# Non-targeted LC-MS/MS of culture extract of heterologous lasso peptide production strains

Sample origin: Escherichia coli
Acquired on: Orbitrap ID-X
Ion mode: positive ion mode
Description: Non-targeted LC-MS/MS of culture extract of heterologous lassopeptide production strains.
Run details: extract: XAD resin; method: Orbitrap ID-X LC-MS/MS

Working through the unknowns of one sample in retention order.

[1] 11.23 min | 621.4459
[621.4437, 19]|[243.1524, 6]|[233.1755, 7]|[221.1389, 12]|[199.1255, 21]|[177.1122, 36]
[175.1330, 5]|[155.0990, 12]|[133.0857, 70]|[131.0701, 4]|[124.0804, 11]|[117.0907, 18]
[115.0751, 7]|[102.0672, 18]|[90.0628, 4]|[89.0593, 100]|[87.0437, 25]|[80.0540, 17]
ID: Low-mass fragments fit 89.0593 C4H9O2+, 87.0437 C4H7O2+. Commonly read as 89.0593 (polyethylene glycol unit), though other structures fit.

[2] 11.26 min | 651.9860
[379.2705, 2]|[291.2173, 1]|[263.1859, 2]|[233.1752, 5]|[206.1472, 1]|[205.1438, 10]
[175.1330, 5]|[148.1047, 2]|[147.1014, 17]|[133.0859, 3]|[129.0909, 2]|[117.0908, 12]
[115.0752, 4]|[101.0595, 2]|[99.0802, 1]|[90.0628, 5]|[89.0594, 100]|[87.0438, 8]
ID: Low-mass fragments fit 89.0594 C4H9O2+, 87.0438 C4H7O2+. Commonly read as 89.0594 (polyethylene glycol unit), though other structures fit.

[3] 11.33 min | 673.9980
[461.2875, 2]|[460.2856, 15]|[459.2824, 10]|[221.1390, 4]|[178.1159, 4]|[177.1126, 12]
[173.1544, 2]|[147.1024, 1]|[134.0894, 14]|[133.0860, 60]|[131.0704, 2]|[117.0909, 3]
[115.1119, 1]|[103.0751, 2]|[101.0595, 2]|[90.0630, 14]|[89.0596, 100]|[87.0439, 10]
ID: Low-mass fragments fit 89.0596 C4H9O2+, 87.0439 C4H7O2+. Commonly read as 89.0596 (polyethylene glycol unit), though other structures fit.

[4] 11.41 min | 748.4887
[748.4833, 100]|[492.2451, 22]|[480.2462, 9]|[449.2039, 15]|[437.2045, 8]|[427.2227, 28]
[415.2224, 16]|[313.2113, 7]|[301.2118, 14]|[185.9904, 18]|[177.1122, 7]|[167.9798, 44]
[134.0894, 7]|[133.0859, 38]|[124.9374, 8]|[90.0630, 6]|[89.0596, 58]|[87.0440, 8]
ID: Low-mass fragments fit 89.0596 C4H9O2+, 87.0440 C4H7O2+. Commonly read as 89.0596 (polyethylene glycol unit), though other structures fit.

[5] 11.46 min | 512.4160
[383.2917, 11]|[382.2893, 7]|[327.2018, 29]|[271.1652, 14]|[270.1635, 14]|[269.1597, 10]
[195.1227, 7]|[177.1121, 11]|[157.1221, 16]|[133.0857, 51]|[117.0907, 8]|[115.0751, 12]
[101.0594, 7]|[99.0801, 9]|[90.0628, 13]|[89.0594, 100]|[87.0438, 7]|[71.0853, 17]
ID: Fragment formulas: 327.2018 C14H31O8+, 89.0594 C4H9O2+, 71.0853 C5H11+. Ion formula probably C26H58NO8+.
Structure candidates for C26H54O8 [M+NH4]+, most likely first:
- Dodecylheptaglycol, CCCCCCCCCCCCOCCOCCOCCOCCOCCOCCOCCO: 29%
- not listed: 71%

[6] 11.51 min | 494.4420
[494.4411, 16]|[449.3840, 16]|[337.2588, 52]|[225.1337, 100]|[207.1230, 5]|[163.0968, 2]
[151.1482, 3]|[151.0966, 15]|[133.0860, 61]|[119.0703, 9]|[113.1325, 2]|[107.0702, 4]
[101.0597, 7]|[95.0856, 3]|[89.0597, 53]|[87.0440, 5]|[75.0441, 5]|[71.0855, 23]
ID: Precursor loses C2H7N to 449.3840. Fragment formulas: 337.2588 C17H37O6+, 225.1337 C9H21O6+, 71.0855 C5H11+. Ion formula probably C27H60NO6+.

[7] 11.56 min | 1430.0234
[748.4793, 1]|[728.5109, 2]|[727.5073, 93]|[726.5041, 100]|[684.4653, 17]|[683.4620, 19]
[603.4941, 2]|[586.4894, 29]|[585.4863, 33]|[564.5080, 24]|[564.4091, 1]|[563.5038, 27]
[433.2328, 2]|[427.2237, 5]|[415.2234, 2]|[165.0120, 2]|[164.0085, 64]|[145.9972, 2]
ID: Ion formula probably C76H148N2NaO16P2+. Some main peaks are unassigned, so the spectrum may be mixed.

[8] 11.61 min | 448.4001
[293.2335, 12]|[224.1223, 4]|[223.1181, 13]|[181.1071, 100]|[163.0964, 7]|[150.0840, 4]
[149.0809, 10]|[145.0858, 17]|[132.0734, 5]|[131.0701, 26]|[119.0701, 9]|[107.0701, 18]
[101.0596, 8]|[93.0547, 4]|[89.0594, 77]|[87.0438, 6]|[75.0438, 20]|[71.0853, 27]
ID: Peaks explained: 181.1071 C7H17O5+, 71.0853 C5H11+. Ion formula probably C25H54NO5+.

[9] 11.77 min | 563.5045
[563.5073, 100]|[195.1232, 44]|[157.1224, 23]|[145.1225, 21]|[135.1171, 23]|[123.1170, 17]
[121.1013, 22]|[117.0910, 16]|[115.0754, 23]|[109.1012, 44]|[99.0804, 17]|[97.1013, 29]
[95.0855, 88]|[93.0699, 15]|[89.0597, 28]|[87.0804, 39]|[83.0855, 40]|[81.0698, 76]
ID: Low-mass fragments fit 109.1012 C8H13+, 95.0855 C7H11+, 87.0804 C5H11O+, 83.0855 C6H11+, 81.0698 C6H9+.

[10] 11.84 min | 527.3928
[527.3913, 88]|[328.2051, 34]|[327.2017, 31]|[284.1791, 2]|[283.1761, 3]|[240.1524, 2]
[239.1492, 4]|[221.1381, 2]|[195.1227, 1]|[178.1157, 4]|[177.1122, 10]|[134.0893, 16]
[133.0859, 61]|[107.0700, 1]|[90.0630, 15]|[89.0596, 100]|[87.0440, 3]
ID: Low-mass fragments fit 89.0596 C4H9O2+. Commonly read as 89.0596 (polyethylene glycol unit), though other structures fit.

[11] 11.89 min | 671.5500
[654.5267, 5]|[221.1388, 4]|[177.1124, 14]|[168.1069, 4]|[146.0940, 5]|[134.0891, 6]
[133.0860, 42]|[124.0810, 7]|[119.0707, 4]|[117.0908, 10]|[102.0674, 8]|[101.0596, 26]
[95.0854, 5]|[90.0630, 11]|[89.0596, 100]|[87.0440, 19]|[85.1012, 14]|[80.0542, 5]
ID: C35H76NO10+; most likely C35H72O10 as [M+NH4]+. No structure assigned. Likely class: Organooxygen compounds. What was isolated is the M+1 isotope of that ion.

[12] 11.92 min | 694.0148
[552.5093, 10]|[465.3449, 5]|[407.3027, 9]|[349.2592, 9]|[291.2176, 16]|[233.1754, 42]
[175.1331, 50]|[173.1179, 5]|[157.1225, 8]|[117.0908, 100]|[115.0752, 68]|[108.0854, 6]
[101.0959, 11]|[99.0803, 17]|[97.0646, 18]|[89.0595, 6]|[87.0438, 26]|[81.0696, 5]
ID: Low-mass fragments fit 157.1225 C9H17O2+, 89.0595 C4H9O2+, 87.0438 C4H7O2+, 81.0696 C6H9+.

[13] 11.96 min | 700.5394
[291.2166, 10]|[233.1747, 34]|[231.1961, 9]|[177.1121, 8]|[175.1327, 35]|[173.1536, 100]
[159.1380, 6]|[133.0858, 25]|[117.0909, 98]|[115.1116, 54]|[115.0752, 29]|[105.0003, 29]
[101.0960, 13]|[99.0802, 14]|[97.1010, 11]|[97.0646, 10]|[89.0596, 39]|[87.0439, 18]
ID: Low-mass fragments fit 173.1536 C10H21O2+, 101.0960 C6H13O+, 97.1010 C7H13+, 89.0596 C4H9O2+, 87.0439 C4H7O2+. Commonly read as 89.0596 (polyethylene glycol unit), though other structures fit. Tentative formulas, best first: C39H74NO9+, score 0.24.

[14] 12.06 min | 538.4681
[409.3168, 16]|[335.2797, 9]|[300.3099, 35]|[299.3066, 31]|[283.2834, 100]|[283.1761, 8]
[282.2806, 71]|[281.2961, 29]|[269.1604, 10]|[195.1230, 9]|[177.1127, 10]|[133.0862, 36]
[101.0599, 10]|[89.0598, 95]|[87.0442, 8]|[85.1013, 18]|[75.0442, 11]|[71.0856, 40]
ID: Ion formula probably C29H64NO7+. This spectrum alone may not be enough to confirm it.

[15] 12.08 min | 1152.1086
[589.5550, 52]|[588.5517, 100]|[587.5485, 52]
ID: Composition C72H144N4NaO4+; not identified further. This ion alone may not settle the call. Some main peaks are unassigned, so the spectrum may be mixed.

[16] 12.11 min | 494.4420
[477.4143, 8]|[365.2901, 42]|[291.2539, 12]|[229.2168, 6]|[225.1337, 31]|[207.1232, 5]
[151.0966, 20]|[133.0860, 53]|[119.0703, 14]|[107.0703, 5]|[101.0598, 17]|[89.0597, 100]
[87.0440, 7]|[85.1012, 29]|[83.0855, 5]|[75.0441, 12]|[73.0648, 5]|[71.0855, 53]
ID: Ion formula probably C27H60NO6+.

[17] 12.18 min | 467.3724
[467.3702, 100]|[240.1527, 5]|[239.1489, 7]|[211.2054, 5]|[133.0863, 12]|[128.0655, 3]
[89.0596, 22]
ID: [M+Na]+ of C26H52O5; a weak lead is 2-[2-[2-(2-octadec-9-enoxyethoxy)ethoxy]ethoxy]ethanol, CCCCCCCCC=CCCCCCCCCOCCOCCOCCOCCO or something close to it. Likely class: Organooxygen compounds. This ion alone may not settle the call.

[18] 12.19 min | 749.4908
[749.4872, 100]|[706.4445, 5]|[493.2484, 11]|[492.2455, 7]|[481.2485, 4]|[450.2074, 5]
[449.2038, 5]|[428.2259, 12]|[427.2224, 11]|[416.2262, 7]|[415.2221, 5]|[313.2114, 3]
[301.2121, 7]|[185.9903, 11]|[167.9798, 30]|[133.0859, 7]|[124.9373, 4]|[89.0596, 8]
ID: Low-mass fragments fit 89.0596 C4H9O2+. Commonly read as 89.0596 (polyethylene glycol unit), though other structures fit.

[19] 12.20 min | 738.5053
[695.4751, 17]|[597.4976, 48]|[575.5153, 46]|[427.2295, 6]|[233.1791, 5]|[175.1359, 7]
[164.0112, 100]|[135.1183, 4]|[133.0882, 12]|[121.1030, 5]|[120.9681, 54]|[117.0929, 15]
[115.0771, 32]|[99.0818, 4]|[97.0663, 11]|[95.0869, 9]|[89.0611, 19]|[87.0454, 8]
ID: C39H74NNaO8P+; most likely C39H74NO8P as [M+Na]+. No structure assigned.

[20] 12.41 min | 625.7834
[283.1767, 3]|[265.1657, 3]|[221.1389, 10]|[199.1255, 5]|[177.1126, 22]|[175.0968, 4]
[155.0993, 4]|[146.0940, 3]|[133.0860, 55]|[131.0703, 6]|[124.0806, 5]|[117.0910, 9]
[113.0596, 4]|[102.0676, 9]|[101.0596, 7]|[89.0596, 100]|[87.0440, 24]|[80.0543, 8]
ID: Low-mass fragments fit 131.0703 C6H11O3+, 117.0910 C6H13O2+, 101.0596 C5H9O2+, 89.0596 C4H9O2+, 87.0440 C4H7O2+. Commonly read as 89.0596 (polyethylene glycol unit), though other structures fit.

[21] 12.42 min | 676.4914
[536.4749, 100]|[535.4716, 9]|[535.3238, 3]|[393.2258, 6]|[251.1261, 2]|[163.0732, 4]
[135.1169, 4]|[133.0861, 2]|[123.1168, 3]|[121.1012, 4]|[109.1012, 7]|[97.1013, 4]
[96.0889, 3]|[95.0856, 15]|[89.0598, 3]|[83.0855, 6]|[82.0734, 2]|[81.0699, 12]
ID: Assigned ions: 535.4716 C34H63O4+, 109.1012 C8H13+, 97.1013 C7H13+, 95.0856 C7H11+, 83.0855 C6H11+, 81.0699 C6H9+. Composition C36H71NO8P+; not identified further.

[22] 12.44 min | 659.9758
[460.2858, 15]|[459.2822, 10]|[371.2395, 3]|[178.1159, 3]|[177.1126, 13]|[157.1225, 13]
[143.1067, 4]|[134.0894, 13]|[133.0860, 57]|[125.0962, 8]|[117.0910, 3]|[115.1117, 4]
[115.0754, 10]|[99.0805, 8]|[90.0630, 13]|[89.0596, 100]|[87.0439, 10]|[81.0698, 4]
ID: Low-mass fragments fit 157.1225 C9H17O2+, 115.0754 C6H11O2+, 99.0805 C6H11O+, 89.0596 C4H9O2+, 87.0439 C4H7O2+. Commonly read as 89.0596 (polyethylene glycol unit), though other structures fit.

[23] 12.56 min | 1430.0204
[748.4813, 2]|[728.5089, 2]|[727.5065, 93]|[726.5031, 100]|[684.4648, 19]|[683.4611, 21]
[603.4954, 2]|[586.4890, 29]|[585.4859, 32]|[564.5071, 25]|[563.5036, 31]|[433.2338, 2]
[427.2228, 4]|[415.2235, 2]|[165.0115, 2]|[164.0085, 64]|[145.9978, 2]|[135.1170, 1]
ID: Ion formula probably C76H148N2NaO16P2+. Some main peaks are unassigned, so the spectrum may be mixed.

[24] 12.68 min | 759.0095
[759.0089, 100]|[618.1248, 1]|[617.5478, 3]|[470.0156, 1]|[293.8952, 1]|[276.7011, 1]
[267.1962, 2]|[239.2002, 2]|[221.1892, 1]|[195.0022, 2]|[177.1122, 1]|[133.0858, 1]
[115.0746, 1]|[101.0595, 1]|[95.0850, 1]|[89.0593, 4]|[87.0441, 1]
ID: Low-mass fragments fit 95.0850 C7H11+, 89.0593 C4H9O2+, 87.0441 C4H7O2+. Commonly read as 89.0593 (polyethylene glycol unit), though other structures fit.

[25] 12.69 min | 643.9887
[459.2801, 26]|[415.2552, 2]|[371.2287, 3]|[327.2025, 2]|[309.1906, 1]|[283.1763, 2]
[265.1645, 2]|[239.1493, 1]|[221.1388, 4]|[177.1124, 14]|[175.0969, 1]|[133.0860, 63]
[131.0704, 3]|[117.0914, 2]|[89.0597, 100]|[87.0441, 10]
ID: Low-mass fragments fit 89.0597 C4H9O2+, 87.0441 C4H7O2+. Commonly read as 89.0597 (polyethylene glycol unit), though other structures fit.
